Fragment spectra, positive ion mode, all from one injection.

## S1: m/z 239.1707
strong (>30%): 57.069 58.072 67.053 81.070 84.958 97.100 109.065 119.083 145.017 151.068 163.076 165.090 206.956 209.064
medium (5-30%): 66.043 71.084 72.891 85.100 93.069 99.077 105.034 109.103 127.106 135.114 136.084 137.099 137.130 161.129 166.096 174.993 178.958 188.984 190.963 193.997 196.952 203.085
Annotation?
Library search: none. No confident formula. RT = 889 s

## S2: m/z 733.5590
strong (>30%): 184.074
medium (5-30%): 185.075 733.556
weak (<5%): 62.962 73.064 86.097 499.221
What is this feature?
Best ion formula, uncertain: C39H78N2O8P+. Confidence 0.60. RT = 900 s

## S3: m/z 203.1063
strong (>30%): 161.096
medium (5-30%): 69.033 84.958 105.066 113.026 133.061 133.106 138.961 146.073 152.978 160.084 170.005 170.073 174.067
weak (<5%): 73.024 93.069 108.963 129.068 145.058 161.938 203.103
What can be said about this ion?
Ion formula C13H15O2+; adduct and structure open. This scan alone may not settle the call. Confidence 0.93. RT = 904 s

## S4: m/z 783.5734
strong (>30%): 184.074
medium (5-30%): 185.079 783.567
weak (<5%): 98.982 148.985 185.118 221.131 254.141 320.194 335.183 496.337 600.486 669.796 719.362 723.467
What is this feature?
Tentatively the lipid PC 36:4 (C44H80NO8P, [M+H]+). What was isolated is the M+1 isotope of that ion. Confidence 0.55. RT = 868 s

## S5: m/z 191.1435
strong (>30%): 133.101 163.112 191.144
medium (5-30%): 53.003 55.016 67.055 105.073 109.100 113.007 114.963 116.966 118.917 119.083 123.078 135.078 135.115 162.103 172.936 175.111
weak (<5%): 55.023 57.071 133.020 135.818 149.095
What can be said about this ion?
C13H19O+; most likely C13H18O as [M+H]+. No structure assigned. Confidence 0.77. RT = 900 s

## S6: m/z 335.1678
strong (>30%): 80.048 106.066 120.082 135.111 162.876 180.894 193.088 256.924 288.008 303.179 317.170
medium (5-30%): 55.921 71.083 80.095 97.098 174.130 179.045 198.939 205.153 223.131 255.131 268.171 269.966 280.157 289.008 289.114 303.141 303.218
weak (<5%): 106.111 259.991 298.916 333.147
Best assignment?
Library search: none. No confident formula. Precursor loses CH4O to 303.141. RT = 895 s

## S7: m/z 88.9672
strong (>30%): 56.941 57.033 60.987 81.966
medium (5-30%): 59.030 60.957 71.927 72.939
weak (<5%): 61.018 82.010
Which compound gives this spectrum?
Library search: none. No confident formula. Precursor loses CH4O to 56.941. RT = 866 s

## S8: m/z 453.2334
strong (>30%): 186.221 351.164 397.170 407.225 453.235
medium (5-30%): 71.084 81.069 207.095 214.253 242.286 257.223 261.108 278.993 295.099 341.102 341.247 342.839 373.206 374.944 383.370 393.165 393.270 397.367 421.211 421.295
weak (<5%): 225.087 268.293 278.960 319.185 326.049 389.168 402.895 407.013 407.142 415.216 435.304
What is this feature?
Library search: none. No confident formula. Precursor loses CH2O2 to 407.225, C4H8 to 397.170. RT = 870 s

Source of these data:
Mass spectrometer: 6545 Q-TOF LC/MS
Sample: run type: blank
Project: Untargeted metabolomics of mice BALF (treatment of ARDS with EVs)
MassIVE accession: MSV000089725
